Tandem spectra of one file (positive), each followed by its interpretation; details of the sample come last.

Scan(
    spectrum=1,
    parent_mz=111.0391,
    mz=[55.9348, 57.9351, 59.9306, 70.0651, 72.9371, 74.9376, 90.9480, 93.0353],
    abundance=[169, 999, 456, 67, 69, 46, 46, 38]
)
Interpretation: Likely inorganic or metal-containing ion. RT 871 s.

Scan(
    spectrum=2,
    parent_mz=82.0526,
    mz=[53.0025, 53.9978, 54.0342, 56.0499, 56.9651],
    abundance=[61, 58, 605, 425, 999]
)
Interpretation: Small ions: 54.0342 C3H4N+. RT 871 s.

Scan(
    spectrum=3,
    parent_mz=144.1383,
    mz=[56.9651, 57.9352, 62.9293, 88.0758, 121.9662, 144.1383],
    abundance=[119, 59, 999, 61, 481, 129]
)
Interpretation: Best ion formula, uncertain: C8H18NO+. The call may need more than this one scan. Much of the strong signal is not assigned to this ion. RT 872 s.

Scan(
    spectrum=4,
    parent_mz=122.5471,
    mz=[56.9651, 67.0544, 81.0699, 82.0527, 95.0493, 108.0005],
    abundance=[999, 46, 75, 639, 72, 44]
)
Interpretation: Unknown. RT 872 s.

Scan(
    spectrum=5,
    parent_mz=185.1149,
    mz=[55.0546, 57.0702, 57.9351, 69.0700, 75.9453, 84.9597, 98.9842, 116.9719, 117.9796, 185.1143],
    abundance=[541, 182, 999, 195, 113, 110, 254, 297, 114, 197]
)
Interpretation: Small ions: 57.0702 C4H9+. RT 872 s.

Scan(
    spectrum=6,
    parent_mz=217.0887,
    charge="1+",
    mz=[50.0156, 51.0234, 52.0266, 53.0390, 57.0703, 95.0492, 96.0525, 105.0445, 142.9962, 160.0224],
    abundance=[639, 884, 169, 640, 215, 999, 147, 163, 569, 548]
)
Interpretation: Small ions: 95.0492 C6H7O+, 57.0703 C4H9+, 53.0390 C4H5+, 51.0234 C4H3+. Candidate ion formulas, none certain: C10H17O3S+ (56% of fragment height). RT 873 s.

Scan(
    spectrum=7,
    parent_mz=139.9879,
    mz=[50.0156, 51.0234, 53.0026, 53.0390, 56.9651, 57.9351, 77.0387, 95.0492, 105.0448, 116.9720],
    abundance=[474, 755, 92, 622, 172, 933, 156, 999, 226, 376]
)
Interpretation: No confident match or formula. RT 873 s.

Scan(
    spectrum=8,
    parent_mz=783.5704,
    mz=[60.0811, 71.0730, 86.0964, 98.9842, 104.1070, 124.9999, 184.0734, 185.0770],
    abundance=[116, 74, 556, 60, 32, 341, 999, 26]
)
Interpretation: Best ion formula, uncertain: C42H82NNaO8P+. The selected precursor is its M+1 isotope peak. RT 873 s.

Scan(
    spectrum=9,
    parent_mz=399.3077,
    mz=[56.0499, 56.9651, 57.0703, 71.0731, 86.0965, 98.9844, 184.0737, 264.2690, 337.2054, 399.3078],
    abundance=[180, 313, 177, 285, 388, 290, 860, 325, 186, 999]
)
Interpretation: Small ions: 86.0965 C5H12N+, 57.0703 C4H9+, 56.0499 C3H6N+. RT 874 s.

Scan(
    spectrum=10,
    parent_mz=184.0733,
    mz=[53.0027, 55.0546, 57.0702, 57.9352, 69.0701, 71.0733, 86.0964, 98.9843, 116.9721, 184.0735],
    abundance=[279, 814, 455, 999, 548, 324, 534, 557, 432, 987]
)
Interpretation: Composition C5H15NO4P+; not identified further. A better scan would help confirm this. RT 875 s.
Peak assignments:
  m/z 53.0027 C3HO+
  m/z 55.0546 C4H7+
  m/z 57.0702 C4H9+
  m/z 69.0701 C5H9+
  m/z 86.0964 C5H12N+ (H3PO4 lost)
  m/z 98.9843 H4O4P+ (C5H11N lost)
  m/z 184.0735 precursor
Candidates, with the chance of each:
  Phosphocholine, C[N+](C)(C)CCOP(=O)([O-])O as [M]+ 9%
  trimethyl(1-phosphonooxyethyl)azanium, CC(OP(=O)(O)O)[N+](C)(C)C as [M]+ 4%
  other 87%

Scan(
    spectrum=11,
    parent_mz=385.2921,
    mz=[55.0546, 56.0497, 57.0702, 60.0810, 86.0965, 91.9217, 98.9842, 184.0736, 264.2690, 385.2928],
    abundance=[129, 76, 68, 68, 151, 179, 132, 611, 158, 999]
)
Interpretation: Small ions: 86.0965 C5H12N+, 60.0810 C3H10N+, 57.0702 C4H9+, 56.0497 C3H6N+, 55.0546 C4H7+. RT 875 s.

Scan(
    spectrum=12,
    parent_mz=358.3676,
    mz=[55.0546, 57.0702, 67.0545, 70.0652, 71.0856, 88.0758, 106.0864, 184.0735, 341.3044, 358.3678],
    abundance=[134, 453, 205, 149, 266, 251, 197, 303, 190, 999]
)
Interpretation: Small ions: 106.0864 C4H12NO2+, 88.0758 C4H10NO+, 71.0856 C5H11+, 70.0652 C4H8N+, 67.0545 C5H7+, 57.0702 C4H9+, 55.0546 C4H7+. RT 875 s.

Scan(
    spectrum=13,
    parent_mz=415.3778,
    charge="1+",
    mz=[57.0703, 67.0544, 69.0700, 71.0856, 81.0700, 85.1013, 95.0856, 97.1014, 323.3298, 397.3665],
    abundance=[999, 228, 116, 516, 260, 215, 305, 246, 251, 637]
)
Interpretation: Probably MG 22:0, C25H50O4, as [M+H]+. RT 876 s.
Peak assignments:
  m/z 57.0703 C4H9+
  m/z 67.0544 C5H7+
  m/z 69.0700 C5H9+
  m/z 71.0856 C5H11+
  m/z 81.0700 C6H9+
  m/z 85.1013 C6H13+
  m/z 95.0856 C7H11+
  m/z 97.1014 C7H13+
  m/z 323.3298 C22H43O+ (C3H8O3 lost)
  m/z 397.3665 C25H49O3+ (H2O lost)

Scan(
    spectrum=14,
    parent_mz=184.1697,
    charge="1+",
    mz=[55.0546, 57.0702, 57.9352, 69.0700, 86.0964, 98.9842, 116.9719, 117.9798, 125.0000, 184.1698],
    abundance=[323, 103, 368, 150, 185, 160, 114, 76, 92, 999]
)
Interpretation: Best ion formula, uncertain: C11H22NO+. RT 877 s.

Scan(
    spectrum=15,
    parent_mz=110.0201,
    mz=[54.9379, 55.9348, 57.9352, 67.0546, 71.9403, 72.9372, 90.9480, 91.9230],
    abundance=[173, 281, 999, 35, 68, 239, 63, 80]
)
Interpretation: Likely inorganic or metal-containing ion. RT 877 s.

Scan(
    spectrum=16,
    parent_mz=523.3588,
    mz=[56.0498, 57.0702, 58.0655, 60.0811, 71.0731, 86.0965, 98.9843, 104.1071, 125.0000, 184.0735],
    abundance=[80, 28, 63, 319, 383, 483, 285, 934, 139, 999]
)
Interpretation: Composition C26H53NO7P+; not identified further. Likely class: Glycerophospholipids. The selected precursor is its M+1 isotope peak. RT 878 s.

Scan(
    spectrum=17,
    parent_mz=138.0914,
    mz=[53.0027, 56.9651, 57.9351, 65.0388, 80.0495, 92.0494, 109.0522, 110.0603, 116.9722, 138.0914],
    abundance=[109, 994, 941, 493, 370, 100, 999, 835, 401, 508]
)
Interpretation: Tentatively p-phenetidine, CCOc1ccc(N)cc1 (C8H11NO, [M+H]+). RT 878 s.
Peak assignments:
  m/z 53.0027 C3HO+ (C5H11N lost)
  m/z 65.0388 C5H5+ (C3H7NO lost)
  m/z 80.0495 C5H6N+ (C3H6O lost)
  m/z 92.0494 C6H6N+ (C2H6O lost)
  m/z 109.0522 C6H7NO+•
  m/z 110.0603 C6H8NO+ (C2H4 lost)
  m/z 138.0914 precursor
Candidates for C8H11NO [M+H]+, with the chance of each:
  p-phenetidine, CCOc1ccc(N)cc1 62%
  o-phenetidine, CCOc1ccccc1N 5%
  other 33%

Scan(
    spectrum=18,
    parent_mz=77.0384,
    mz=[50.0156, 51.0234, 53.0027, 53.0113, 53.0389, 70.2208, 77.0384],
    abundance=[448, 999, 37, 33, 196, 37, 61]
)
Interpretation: Best ion formula, uncertain: C6H5+. RT 879 s.
Peak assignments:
  m/z 50.0156 C4H2+•
  m/z 51.0234 C4H3+ (C2H2 lost)
  m/z 77.0384 precursor
Candidates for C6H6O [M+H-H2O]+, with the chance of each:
  Phenol, Oc1ccccc1 39%
  other 61%

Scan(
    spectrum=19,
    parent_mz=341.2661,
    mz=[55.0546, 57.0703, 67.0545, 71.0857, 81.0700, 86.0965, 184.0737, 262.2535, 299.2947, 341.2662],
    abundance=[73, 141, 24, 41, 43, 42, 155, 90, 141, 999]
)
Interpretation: Small ions: 86.0965 C5H12N+, 81.0700 C6H9+, 71.0857 C5H11+, 67.0545 C5H7+, 57.0703 C4H9+, 55.0546 C4H7+. RT 879 s.

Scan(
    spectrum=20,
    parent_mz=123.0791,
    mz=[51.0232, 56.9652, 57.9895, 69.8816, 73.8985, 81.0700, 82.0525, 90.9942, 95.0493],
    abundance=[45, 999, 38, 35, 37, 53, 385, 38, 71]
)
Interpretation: Small ions: 95.0493 C6H7O+, 81.0700 C6H9+. RT 879 s.

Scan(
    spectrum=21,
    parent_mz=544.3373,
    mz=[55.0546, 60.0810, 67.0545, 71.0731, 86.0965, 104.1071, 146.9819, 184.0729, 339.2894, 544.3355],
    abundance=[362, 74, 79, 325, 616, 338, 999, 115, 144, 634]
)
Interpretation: Probably LPC 18:1, C26H52NO7P, as [M+Na]+. RT 881 s.
Peak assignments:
  m/z 55.0546 C4H7+
  m/z 60.0810 C3H10N+
  m/z 67.0545 C5H7+
  m/z 86.0965 C5H12N+
  m/z 104.1071 C5H14NO+
  m/z 146.9819 C2H5NaO4P+
  m/z 339.2894 C21H39O3+
  m/z 544.3355 precursor

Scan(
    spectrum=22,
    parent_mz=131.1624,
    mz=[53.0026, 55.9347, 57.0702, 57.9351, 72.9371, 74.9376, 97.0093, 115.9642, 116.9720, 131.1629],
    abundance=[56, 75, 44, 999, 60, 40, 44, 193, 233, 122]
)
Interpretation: Likely inorganic or metal-containing ion. RT 881 s.

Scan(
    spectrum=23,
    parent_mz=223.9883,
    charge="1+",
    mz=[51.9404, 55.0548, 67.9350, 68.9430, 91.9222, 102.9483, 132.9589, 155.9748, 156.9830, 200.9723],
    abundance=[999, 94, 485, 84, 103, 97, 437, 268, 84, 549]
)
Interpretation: Likely inorganic or metal-containing ion. RT 881 s.

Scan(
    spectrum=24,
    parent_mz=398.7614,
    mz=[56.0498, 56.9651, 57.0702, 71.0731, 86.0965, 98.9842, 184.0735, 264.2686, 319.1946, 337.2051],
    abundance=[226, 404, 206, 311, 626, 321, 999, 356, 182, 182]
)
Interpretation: Small ions: 86.0965 C5H12N+, 57.0702 C4H9+, 56.0498 C3H6N+. RT 882 s.

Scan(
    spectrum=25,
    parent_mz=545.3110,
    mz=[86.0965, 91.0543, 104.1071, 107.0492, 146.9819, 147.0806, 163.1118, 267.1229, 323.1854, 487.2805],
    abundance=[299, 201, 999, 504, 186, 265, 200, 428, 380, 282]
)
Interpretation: Small ions: 163.1118 C11H15O+, 107.0492 C7H7O+, 104.1071 C5H14NO+, 91.0543 C7H7+, 86.0965 C5H12N+. RT 883 s.

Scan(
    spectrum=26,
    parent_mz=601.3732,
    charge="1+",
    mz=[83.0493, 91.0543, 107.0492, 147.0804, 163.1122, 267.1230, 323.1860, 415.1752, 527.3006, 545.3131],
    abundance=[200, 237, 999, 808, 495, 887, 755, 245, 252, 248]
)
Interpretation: Best ion formula, uncertain: C35H53O8+. RT 883 s.
Peak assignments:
  m/z 83.0493 C5H7O+
  m/z 91.0543 C7H7+
  m/z 107.0492 C7H7O+
  m/z 147.0804 C10H11O+
  m/z 163.1122 C11H15O+
  m/z 267.1230 C14H19O5+
  m/z 323.1860 C18H27O5+
  m/z 415.1752 C23H27O7+
  m/z 527.3006 C31H43O7+ (C4H10O lost)
  m/z 545.3131 C31H45O8+ (C4H8 lost)
Candidates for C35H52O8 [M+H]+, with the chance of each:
  CC(C)(C)c1cc(CCC(=O)OCC(CO)(CO)COC(=O)CCc2cc(C(C)(C)C)c(O)c(C(C)(C)C)c2)ccc1O (in silico) 16%
  other 84%

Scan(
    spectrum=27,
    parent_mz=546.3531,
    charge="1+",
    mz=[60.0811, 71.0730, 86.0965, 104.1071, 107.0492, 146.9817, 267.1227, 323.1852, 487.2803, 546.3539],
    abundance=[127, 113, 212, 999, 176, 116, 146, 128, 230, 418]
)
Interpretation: C26H54NNaO7P+; most likely C26H54NO7P as [M+Na]+. No structure assigned. RT 884 s.
Peak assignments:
  m/z 60.0811 C3H10N+
  m/z 86.0965 C5H12N+
  m/z 104.1071 C5H14NO+
  m/z 107.0492 C7H7O+
  m/z 146.9817 C2H5NaO4P+
  m/z 487.2803 C23H45NaO7P+ (C3H9N lost)
  m/z 546.3539 precursor

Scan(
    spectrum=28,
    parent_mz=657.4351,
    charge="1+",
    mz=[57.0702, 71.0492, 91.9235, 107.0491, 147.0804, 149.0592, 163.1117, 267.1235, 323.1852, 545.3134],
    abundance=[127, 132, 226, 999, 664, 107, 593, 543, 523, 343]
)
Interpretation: Tentatively CC(C)(C)c1cc(CCC(=O)OCC(CO)(CO)COC(=O)CCc2cc(C(C)(C)C)c(O)c(C(C)(C)C)c2)cc(C(C)(C)C)c1O (C39H60O8, [M+H]+). RT 884 s.
Peak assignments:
  m/z 57.0702 C4H9+
  m/z 71.0492 C4H7O+
  m/z 107.0491 C7H7O+
  m/z 147.0804 C10H11O+
  m/z 149.0592 C9H9O2+
  m/z 163.1117 C11H15O+
  m/z 267.1235 C14H19O5+
  m/z 323.1852 C18H27O5+
Candidates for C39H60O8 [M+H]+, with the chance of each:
  CC(C)(C)c1cc(CCC(=O)OCC(CO)(CO)COC(=O)CCc2cc(C(C)(C)C)c(O)c(C(C)(C)C)c2)cc(C(C)(C)C)c1O 69%
  other 31%

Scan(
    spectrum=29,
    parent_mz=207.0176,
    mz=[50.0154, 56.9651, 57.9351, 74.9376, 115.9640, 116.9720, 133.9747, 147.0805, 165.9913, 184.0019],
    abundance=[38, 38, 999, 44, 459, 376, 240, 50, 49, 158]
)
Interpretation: Likely inorganic or metal-containing ion. RT 885 s.

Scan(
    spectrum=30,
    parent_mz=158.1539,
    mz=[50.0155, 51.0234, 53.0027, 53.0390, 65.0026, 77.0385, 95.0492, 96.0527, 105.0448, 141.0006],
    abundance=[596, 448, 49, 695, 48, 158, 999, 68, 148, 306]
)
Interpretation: No annotation. RT 885 s.

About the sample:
Sample origin: Homo sapiens
Instrument: Q Exactive
Material: plasma
Clinical group: first episode psychosis
Title: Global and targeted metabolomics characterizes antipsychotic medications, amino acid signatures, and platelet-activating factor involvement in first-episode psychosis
